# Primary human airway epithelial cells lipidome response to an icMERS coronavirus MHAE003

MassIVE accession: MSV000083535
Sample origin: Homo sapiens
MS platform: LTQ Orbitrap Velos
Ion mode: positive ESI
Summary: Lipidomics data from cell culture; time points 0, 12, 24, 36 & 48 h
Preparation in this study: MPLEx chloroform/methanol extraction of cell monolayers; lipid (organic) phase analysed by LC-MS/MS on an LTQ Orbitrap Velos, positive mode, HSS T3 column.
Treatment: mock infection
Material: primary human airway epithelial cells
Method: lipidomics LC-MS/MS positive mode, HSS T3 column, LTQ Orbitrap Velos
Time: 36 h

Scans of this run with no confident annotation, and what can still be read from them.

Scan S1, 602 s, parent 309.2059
over 50%: [140.1433, 281.1167, 309.2029 [precursor]]
15 to 50%: [95.0857 [C7H11+], 107.0855 [C8H11+], 109.1011 [C8H13+], 113.0597 [C6H9O2+], 121.1010 [C9H13+], 123.0803 [C8H11O+], 123.1168 [C9H15+], 125.0959 [C8H13O+], 135.0805 [C9H11O+], 135.1165 [C10H15+], 137.0956 [C9H13O+], 149.0596 [C9H9O2+], 149.1322 [C11H17+], 151.1114 [C10H15O+], 151.1483 [C11H19+], 163.1480 [C12H19+], 177.0543, 187.0751, 193.0855 [C11H13O3+], 193.1212 [C12H17O2+], 221.1166 [C13H17O3+ (C5H12O lost)], 249.1842 [C16H25O2+ (C2H4O2 lost)], 253.1423 [C14H21O4+ (C4H8 lost)], 273.2213, 277.1802 [C17H25O3+ (CH4O lost)], 291.1942 [C18H27O3+ (H2O lost)], 291.2315]
4 to 15%: [112.1119, 119.0490 [C8H7O+], 255.2118, 263.2365, 271.7269, 281.1522]
Interpretation: Ion formula probably C18H29O4+. A better scan would help confirm this.

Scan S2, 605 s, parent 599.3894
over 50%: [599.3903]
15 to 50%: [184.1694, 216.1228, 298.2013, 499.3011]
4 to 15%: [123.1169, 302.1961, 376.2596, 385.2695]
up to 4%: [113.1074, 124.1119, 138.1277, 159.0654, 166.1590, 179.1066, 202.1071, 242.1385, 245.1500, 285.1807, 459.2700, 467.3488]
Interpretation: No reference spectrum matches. No formula scored well. Small ions: 166.1590 C11H20N+, 123.1169 C9H15+.

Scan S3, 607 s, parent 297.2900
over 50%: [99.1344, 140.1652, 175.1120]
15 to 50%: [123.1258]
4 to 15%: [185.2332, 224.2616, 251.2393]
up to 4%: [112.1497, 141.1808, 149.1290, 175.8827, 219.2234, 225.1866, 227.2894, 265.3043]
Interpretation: Ion formula probably C18H37N2O+. A better scan would help confirm this. Some main peaks are unassigned, so the spectrum may be mixed.

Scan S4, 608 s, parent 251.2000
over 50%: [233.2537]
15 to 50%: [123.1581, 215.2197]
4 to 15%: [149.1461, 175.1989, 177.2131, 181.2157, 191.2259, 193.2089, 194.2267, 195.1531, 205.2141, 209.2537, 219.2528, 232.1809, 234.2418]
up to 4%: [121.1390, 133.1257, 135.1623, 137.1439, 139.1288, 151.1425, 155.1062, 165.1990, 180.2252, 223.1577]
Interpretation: The ion is C16H27O2+. A better scan would help confirm this. Some main peaks are unassigned, so the spectrum may be mixed.

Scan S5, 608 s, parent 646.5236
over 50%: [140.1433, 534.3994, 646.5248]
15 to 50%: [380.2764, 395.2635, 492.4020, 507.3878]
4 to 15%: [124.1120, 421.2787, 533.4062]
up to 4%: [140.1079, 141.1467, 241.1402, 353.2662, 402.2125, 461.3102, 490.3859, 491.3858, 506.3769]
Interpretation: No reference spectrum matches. Ranked ion formulas (unconfirmed): C36H72NO8+ 0.81. If right, neutral C36H71NO8, [M+H]+. Assuming C36H72NO8+: main product ions: 534.3994 C28H56NO8+, 533.4062 C29H57O8+, 507.3878 C27H55O8+, 421.2787 C21H41O8+, 395.2635 C19H39O8+, 140.1433 C9H18N+, 124.1120 C8H14N+.

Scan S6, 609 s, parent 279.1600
over 50%: [233.1170 [C14H17O3+ (C2H6O lost)], 261.1848, 279.1564 [precursor]]
15 to 50%: [95.0856 [C7H11+], 107.0855 [C8H11+], 109.1012 [C8H13+], 121.1012 [C9H13+], 123.0803 [C8H11O+], 123.1168 [C9H15+], 125.0960 [C8H13O+], 135.1169 [C10H15+], 137.0958 [C9H13O+], 137.1321 [C10H17+], 139.1115 [C9H15O+], 149.0232 [C8H5O3+], 149.0596 [C9H9O2+], 149.0959 [C10H13O+], 149.1323 [C11H17+], 151.1117 [C10H15O+], 151.1479 [C11H19+], 163.1114 [C11H15O+], 163.1476 [C12H19+], 195.1381 [C12H19O2+ (C4H4O2 lost)], 203.1788, 205.1219 [C13H17O2+ (C3H6O2 lost)], 221.1528 [C14H21O2+ (C2H2O2 lost)], 221.1898, 243.1736, 243.2103, 261.2204]
4 to 15%: [165.1636 [C12H21+], 177.1272 [C12H17O+], 191.1055 [C12H15O2+ (C4H8O2 lost)], 219.1727, 223.1328 [C13H19O3+ (C3H4O lost)], 237.1846]
Interpretation: Ion formula probably C16H23O4+. A better scan would help confirm this.

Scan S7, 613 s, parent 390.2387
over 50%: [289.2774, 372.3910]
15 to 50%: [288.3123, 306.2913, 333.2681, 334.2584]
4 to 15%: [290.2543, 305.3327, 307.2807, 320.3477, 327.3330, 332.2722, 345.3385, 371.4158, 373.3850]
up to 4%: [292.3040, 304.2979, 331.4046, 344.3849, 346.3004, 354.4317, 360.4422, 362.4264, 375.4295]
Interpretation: The ion is C21H32N3O4+. A better scan would help confirm this. Some main peaks are unassigned, so the spectrum may be mixed.

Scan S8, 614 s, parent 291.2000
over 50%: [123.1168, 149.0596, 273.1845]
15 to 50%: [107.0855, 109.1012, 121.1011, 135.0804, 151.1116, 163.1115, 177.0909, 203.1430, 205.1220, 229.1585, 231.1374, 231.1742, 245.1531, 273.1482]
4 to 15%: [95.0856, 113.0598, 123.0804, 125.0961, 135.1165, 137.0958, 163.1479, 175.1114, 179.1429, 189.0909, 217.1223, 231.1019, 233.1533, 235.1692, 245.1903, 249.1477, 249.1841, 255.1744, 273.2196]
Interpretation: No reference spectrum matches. No formula scored well.

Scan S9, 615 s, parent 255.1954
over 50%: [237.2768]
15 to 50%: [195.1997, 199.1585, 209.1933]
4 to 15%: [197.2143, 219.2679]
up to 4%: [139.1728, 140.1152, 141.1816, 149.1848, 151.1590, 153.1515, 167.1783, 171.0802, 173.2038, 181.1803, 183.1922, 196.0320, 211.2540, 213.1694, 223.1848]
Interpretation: The ion is C15H27O3+. A better scan would help confirm this. Some main peaks are unassigned, so the spectrum may be mixed.

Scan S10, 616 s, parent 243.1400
over 50%: [215.1428 [C15H19O+ (CO lost)], 243.1378 [precursor]]
4 to 15%: [187.1115 [C13H15O+ (C3H4O lost)], 201.1270 [C14H17O+ (C2H2O lost)]]
up to 4%: [121.0648, 135.0803 [C9H11O+], 145.0647, 149.0596 [C9H9O2+ (C7H10 lost)], 150.0629, 159.0804 [C11H11O+ (C5H8O lost)], 173.0960 [C12H13O+ (C4H6O lost)], 197.0957, 201.0908, 215.1049 [C14H15O2+ (C2H4 lost)], 225.1271 [C16H17O+ (H2O lost)]]
Interpretation: Ion C16H19O2+, likely [M+H]+ of C16H18O2; structure open.

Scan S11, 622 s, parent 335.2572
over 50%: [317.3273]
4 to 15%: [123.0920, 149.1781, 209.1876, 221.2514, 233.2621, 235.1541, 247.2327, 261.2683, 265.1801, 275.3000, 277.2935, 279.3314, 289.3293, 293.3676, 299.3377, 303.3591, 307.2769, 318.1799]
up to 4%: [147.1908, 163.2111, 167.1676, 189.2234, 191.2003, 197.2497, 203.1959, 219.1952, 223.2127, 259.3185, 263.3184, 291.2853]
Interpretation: The ion is C21H35O3+. A better scan would help confirm this. Some main peaks are unassigned, so the spectrum may be mixed.

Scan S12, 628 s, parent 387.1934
over 50%: [331.1301]
4 to 15%: [175.0151, 231.0776, 275.0676, 387.1926]
Interpretation: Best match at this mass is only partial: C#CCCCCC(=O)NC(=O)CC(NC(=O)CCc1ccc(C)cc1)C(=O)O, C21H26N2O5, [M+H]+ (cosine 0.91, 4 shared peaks). Ranked ion formulas (unconfirmed): C19H32O6P+ 0.13. Neutral losses: C4H8 to 331.1301.

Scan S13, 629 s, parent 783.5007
over 50%: [392.3680]
4 to 15%: [374.3747 [C21H48N3O2+], 765.8278]
up to 4%: [308.3434, 391.2947, 397.4667, 467.4480, 723.5570, 725.1776, 751.5742, 765.1857]
Interpretation: Ion formula probably C42H67N6O8+. This ion alone may not settle the call.

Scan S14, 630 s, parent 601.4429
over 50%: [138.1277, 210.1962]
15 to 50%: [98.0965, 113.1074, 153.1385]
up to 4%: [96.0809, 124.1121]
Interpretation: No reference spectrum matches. No formula scored well. Small ions: 153.1385 C9H17N2+, 138.1277 C9H16N+, 113.1074 C6H13N2+, 98.0965 C6H12N+.

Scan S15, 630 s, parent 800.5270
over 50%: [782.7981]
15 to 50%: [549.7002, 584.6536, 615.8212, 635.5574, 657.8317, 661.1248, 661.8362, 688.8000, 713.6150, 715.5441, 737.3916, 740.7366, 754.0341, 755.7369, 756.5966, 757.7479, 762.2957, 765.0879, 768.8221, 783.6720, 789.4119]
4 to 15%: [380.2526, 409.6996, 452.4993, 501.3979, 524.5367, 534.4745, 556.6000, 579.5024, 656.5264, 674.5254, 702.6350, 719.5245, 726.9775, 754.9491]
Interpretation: Ion formula probably C42H70N7O8+. This ion alone may not settle the call. Some main peaks are unassigned, so the spectrum may be mixed.

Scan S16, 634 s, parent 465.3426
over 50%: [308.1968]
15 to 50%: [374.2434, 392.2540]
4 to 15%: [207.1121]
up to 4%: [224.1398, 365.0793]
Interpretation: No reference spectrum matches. Ranked ion formulas (unconfirmed): C25H45N4O4+ 0.09.
